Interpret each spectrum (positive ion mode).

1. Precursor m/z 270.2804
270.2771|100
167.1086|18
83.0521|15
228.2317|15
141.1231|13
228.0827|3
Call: Best ion formula, uncertain: C17H36NO+. A better scan would help confirm this. Retention time: 9.7 min.

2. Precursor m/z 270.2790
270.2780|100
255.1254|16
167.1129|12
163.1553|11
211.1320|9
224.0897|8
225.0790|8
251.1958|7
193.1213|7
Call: Best ion formula, uncertain: C17H36NO+. A better scan would help confirm this. Retention time: 9.7 min.

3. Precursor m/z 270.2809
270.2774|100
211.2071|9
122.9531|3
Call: Best ion formula, uncertain: C17H36NO+. A better scan would help confirm this. Retention time: 9.8 min.

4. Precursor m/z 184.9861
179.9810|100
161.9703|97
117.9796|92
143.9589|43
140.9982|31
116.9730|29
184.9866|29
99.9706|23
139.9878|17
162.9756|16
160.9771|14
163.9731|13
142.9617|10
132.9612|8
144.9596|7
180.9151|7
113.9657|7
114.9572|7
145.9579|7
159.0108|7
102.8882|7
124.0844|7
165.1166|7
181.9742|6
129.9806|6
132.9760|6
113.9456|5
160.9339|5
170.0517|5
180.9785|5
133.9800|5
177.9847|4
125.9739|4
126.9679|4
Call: Likely inorganic or metal-containing ion. Retention time: 10.0 min.

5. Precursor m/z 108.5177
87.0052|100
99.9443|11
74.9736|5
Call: Likely inorganic or metal-containing ion. A better scan would help confirm this. Retention time: 10.0 min.

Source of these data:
Acquired on: maXis
Preparation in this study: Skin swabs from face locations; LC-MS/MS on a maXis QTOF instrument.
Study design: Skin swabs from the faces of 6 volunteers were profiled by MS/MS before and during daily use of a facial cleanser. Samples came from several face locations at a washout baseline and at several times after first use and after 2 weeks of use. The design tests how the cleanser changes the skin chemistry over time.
This injection: run type: pooled QC
Data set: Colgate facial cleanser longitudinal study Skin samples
Tags: Facial cleanser, skin, temporal
Repository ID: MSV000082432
